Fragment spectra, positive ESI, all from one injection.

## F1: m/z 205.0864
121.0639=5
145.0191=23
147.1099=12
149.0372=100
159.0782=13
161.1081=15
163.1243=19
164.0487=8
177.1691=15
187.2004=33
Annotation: Tentative composition C12H13O3+. A better scan would help confirm this. Some main peaks are unassigned, so the spectrum may be mixed. Elutes at 921 s.

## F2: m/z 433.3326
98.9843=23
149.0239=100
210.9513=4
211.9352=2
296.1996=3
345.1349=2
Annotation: Tentative composition C27H45O4+. Elutes at 922 s.
Chance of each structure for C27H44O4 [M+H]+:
2-O-decyl 1-O-nonyl benzene-1,2-dicarboxylate, CCCCCCCCCCOC(=O)c1ccccc1C(=O)OCCCCCCCCC, p=16%
none of these, p=84%

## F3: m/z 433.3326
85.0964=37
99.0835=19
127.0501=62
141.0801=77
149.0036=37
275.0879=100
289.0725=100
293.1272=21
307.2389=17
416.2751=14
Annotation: Tentative composition C27H45O4+. A better scan would help confirm this. Some main peaks are unassigned, so the spectrum may be mixed. Elutes at 922 s.

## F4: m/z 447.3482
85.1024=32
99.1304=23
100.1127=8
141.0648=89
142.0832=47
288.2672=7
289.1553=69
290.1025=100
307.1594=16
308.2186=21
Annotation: Tentative composition C28H47O4+. A better scan would help confirm this. Some main peaks are unassigned, so the spectrum may be mixed. Elutes at 932 s.

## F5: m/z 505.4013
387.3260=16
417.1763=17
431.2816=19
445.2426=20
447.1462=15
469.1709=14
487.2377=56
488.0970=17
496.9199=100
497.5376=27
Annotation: Tentative composition C30H53N2O4+. A better scan would help confirm this. Some main peaks are unassigned, so the spectrum may be mixed. Elutes at 932 s.

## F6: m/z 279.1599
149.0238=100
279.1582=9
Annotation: Ion C16H23O4+, likely [M+H]+ of C16H22O4; structure open. Elutes at 933 s.
Chance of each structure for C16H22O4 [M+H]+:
Diisobutyl phthalate, CC(C)COC(=O)c1ccccc1C(=O)OCC(C)C, p=26%
Octyl hydrogen phthalate, CCCCCCCCOC(=O)c1ccccc1C(=O)O, p=6%
Dibutyl phthalate, CCCCOC(=O)c1ccccc1C(=O)OCCCC, p=6%
none of these, p=62%

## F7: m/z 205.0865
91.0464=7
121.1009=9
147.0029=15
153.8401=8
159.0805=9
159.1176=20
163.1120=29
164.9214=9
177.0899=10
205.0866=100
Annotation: Mass differences fit CH2O2 to 159.0805. Tentative composition C12H13O3+. A better scan would help confirm this. Elutes at 934 s.

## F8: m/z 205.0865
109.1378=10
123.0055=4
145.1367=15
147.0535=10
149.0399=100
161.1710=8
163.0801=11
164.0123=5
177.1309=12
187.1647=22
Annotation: Tentative composition C12H13O3+. A better scan would help confirm this. Elutes at 935 s.

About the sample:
Acquired on: LTQ Velos ETD
Study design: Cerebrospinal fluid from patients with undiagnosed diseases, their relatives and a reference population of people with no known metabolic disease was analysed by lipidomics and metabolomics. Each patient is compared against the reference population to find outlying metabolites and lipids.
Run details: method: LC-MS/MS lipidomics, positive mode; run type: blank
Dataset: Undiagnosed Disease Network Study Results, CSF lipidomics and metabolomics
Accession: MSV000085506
